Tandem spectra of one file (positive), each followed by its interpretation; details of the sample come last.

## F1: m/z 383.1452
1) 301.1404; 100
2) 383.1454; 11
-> Tentative formulas, best first: C17H23N2O8+ 0.08. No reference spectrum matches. Eluted at 700 s.

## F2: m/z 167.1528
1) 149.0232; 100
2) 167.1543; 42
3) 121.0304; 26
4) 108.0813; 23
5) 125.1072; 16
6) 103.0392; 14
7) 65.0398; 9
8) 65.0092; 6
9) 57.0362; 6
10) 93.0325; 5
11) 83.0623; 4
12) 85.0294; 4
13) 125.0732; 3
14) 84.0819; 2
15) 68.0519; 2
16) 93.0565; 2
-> Best ion formula, uncertain: C10H19N2+. This spectrum alone may not be enough to confirm it. Much of the strong signal is not assigned to this ion. Eluted at 717 s.

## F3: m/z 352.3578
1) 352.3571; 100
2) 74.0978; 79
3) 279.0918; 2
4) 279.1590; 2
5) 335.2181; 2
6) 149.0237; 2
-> Best ion formula, uncertain: C23H46NO+. A better scan would help confirm this. Eluted at 717 s.

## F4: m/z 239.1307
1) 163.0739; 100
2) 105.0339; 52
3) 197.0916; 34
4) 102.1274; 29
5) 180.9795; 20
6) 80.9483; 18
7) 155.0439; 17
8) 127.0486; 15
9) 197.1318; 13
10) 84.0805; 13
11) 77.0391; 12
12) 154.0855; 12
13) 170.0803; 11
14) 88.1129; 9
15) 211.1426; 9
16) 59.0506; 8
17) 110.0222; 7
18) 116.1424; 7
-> Fragments with one fitting formula: 84.0805 C5H10N+, 77.0391 C6H5+. Formula: undetermined. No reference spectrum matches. Eluted at 724 s.

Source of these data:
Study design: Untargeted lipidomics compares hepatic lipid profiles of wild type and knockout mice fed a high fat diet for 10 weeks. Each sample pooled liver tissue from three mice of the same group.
Sample: run type: standard; material: lipid standards; method: QTOF positive mode
Project: Metabolomics Workbench ST000683 - GNPS - Untargeted Lipidomics for hepatic lipid profile wild type versus knockout
